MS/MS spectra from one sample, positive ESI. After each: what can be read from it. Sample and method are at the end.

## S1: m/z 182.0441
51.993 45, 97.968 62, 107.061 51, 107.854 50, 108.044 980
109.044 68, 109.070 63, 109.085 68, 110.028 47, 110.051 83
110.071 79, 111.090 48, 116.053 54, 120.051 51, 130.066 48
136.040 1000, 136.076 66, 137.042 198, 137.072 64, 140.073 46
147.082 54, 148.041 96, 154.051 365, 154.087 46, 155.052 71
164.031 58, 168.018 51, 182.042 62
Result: Likely formula C8H7NO4 ([M+H]+, ion C8H8NO4+). A better scan would help confirm this. Observed at 0.7 min.
Peaks:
  m/z 136.040 C7H6NO2+
  m/z 108.044 C6H6NO+

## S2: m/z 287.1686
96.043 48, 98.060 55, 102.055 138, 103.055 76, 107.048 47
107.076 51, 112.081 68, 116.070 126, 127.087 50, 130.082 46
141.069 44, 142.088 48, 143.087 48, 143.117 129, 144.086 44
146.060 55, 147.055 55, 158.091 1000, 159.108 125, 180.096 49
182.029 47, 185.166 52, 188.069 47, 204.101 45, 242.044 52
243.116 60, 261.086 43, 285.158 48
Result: Small ions: 116.070 C5H10NO2+, 102.055 C4H8NO2+. Observed at 0.8 min.

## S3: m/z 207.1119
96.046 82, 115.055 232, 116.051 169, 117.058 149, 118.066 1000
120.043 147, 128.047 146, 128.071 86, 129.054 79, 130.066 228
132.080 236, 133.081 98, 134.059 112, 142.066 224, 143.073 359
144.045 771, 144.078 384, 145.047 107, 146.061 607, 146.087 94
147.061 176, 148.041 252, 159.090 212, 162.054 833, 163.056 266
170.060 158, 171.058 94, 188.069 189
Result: Likely formula C11H14N2O2 ([M+H]+, ion C11H15N2O2+). Observed at 0.9 min.
Peaks:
  m/z 162.054 C9H8NO2+
  m/z 159.090 C10H11N2+
  m/z 146.061 C9H8NO+
  m/z 144.045 C9H6NO+
  m/z 142.066 C10H8N+
  m/z 134.059 C8H8NO+
  m/z 132.080 C9H10N+
  m/z 128.071 C6H10NO2+
  m/z 118.066 C8H8N+
  m/z 115.055 C9H7+

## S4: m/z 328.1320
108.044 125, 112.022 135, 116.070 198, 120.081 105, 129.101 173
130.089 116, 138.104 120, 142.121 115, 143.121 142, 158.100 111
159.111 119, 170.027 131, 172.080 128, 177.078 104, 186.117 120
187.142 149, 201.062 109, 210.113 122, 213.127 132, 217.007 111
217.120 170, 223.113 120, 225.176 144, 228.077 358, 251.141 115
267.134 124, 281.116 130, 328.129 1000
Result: Formula candidates: C14H22N3O4S+, score 0.13. Small ions: 120.081 C8H10N+, 116.070 C5H10NO2+. Commonly read as 120.081 (phenylalanine immonium), though other structures fit. Observed at 1.1 min.

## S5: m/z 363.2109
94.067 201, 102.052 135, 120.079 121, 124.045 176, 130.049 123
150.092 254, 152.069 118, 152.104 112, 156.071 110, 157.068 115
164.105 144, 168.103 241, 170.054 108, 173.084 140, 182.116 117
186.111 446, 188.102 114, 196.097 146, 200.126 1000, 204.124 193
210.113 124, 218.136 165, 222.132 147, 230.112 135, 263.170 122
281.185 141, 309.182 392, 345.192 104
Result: Formula candidates: C16H31N2O7+, score 0.08. Small ions: 168.103 C9H14NO2+, 150.092 C9H12NO+. Observed at 1.6 min.

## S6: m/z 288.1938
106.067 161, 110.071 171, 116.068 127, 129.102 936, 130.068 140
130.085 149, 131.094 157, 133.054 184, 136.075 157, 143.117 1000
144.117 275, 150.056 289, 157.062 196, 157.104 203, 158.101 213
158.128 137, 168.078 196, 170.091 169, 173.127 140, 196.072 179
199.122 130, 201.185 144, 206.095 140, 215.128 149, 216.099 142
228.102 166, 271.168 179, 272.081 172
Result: Formula candidates: C13H26N3O4+, score 0.08. Losses from the precursor: NH3 to 271.168. Observed at 2.1 min.

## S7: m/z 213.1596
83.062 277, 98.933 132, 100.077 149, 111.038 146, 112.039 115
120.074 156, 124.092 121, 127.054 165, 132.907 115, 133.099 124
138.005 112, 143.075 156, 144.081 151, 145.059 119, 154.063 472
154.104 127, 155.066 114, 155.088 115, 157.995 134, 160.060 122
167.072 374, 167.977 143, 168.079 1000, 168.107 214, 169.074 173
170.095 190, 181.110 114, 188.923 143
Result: Small ions: 112.039 C5H6NO2+. Observed at 2.3 min.

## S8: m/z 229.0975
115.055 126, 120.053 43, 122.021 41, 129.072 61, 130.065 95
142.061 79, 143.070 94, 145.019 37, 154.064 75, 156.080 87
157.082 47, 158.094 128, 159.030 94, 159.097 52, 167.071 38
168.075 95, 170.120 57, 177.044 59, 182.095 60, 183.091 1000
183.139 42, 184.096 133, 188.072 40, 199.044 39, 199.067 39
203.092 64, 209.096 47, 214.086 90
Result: Best ion formula, uncertain: C13H13N2O2+. Observed at 2.9 min.
Peaks:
  m/z 183.091 C12H11N2+
  m/z 156.080 C11H10N+
  m/z 154.064 C11H8N+
  m/z 130.065 C9H8N+
  m/z 115.055 C9H7+

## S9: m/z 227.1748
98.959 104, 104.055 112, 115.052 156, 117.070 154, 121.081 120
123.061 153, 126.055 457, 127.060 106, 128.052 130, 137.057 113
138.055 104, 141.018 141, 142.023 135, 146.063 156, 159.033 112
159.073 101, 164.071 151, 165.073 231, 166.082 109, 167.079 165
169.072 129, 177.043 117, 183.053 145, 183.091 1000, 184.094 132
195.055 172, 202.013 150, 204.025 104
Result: Unknown. Observed at 2.9 min.

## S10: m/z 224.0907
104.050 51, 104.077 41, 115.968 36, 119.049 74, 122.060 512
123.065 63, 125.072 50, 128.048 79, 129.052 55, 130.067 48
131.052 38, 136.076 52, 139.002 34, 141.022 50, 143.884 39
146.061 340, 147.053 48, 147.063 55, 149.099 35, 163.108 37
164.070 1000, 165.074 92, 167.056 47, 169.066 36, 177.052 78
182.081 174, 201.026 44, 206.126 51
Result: Likely formula C11H13NO4 ([M+H]+, ion C11H14NO4+). Observed at 3.0 min.
Peaks:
  m/z 182.081 C9H12NO3+
  m/z 164.070 C9H10NO2+
  m/z 146.061 C9H8NO+
  m/z 136.076 C8H10NO+
  m/z 122.060 C7H8NO+
  m/z 119.049 C8H7O+
  m/z 104.050 C7H6N+

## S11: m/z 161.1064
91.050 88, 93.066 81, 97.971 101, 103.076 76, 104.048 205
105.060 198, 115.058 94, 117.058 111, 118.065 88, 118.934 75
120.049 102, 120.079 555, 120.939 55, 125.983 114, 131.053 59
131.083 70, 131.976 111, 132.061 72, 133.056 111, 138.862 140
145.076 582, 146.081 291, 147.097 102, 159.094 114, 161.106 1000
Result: Best ion formula, uncertain: C10H13N2+. Observed at 3.1 min.

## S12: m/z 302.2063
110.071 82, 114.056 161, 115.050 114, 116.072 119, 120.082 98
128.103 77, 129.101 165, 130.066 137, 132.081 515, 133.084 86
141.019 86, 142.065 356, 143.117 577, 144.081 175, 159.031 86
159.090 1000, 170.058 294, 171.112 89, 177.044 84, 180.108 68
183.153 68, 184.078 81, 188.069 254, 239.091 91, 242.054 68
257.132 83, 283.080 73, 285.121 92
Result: Formula candidates: C14H28N3O4+, score 0.24. Small ions: 114.056 C5H8NO2+. Observed at 3.2 min.

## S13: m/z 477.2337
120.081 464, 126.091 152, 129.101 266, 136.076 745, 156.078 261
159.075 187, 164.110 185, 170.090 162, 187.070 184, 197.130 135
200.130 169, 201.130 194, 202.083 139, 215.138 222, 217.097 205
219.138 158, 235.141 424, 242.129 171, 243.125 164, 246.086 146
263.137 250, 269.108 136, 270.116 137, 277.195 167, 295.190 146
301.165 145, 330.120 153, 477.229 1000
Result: Small ions: 136.076 C8H10NO+, 120.081 C8H10N+. Commonly read as 136.076 (tyrosine immonium), 120.081 (phenylalanine immonium), though other structures fit. Observed at 3.4 min.

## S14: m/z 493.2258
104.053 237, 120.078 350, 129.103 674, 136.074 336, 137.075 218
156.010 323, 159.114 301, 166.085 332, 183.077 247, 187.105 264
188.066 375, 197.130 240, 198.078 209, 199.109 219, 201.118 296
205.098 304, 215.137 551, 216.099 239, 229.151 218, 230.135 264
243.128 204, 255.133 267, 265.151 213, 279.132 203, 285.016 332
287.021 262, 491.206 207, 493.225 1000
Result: Small ions: 129.103 C6H13N2O+. Observed at 3.7 min.

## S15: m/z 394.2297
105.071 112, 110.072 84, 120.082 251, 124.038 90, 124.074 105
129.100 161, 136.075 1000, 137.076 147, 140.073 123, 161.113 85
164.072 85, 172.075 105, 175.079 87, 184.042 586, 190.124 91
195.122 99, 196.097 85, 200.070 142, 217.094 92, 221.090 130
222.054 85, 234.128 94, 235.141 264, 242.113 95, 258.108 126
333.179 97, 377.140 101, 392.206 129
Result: Small ions: 120.082 C8H10N+, 105.071 C8H9+. Commonly read as 120.082 (phenylalanine immonium), though other structures fit. Observed at 3.7 min.

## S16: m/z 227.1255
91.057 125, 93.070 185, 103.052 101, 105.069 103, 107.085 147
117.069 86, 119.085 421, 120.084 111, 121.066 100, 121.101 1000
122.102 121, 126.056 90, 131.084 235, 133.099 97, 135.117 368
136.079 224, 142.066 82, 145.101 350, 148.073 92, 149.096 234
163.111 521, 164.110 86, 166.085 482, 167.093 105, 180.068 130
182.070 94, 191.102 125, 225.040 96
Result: Likely formula C12H18O4 ([M+H]+, ion C12H19O4+). Observed at 3.7 min.
Peaks:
  m/z 163.111 C11H15O+
  m/z 149.096 C10H13O+
  m/z 145.101 C11H13+
  m/z 135.117 C10H15+
  m/z 131.084 C10H11+
  m/z 121.101 C9H13+
  m/z 119.085 C9H11+
  m/z 117.069 C9H9+
  m/z 107.085 C8H11+
  m/z 105.069 C8H9+
  m/z 93.070 C7H9+
Structure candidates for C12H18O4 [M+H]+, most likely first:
  12-hydroxyjasmonic acid, O=C(O)CC1CCC(=O)C1CC=CCCO 15%
  5-[4-(5-oxooxolan-2-yl)butyl]oxolan-2-one, O=C1CCC(CCCCC2CCC(=O)O2)O1 10%
  3-(2-oxo-1-oxaspiro[4.5]decan-4-yl)propanoic acid, O=C(O)CCC1CC(=O)OC12CCCCC2 3%
  not listed 72%

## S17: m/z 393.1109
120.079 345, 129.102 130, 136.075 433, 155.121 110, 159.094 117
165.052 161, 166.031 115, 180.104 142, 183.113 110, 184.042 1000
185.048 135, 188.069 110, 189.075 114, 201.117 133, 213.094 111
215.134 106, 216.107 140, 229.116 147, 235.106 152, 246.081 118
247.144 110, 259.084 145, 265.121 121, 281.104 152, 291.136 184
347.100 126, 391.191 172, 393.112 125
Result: Best ion formula, uncertain: C18H21N2O6S+. Observed at 3.8 min.
Peaks:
  m/z 393.112 C18H21N2O6S+ precursor
  m/z 247.144 C14H19N2O2+
  m/z 235.106 C12H15N2O3+
  m/z 229.116 C10H17N2O4+
  m/z 213.094 C11H17O2S+
  m/z 189.075 C8H13O5+
  m/z 188.069 C11H10NO2+
  m/z 184.042 C8H10NO2S+
  m/z 183.113 C9H15N2O2+
  m/z 166.031 C8H8NOS+
  m/z 159.094 C7H15N2S+
  m/z 136.075 C8H10NO+
  m/z 129.102 C6H13N2O+
  m/z 120.079 C8H10N+
Structure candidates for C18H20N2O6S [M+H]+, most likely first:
  Cc1ccc(S(=O)(=O)NCC(=O)NC(Cc2ccc(O)cc2)C(=O)O)cc1 14%
  COc1ccc(NC(C)=O)cc1S(=O)(=O)NC(Cc1ccccc1)C(=O)O 5%
  not listed 81%

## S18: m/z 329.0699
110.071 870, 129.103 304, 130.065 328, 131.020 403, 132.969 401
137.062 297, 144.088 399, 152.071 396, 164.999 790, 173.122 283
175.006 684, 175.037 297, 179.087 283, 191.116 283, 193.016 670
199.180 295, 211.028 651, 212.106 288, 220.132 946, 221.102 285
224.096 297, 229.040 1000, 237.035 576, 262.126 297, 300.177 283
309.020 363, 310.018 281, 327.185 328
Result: Small ions: 130.065 C9H8N+. Commonly read as 130.065 (indole methylene), though other structures fit. Observed at 3.9 min.

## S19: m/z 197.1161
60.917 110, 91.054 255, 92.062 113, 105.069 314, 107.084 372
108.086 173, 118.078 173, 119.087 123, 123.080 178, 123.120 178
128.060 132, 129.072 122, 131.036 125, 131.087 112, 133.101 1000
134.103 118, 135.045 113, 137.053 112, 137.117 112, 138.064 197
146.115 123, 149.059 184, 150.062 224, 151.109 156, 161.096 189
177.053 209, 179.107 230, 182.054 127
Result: Composition C11H17O3+; not identified further. Observed at 3.9 min.

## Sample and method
Listed for the study as a whole: Homo sapiens, Rattus norvegicus
Mass spectrometer: maXis
Preparation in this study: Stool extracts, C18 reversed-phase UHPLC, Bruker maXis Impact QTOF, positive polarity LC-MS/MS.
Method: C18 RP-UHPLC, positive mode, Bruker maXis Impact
Material: stool
Data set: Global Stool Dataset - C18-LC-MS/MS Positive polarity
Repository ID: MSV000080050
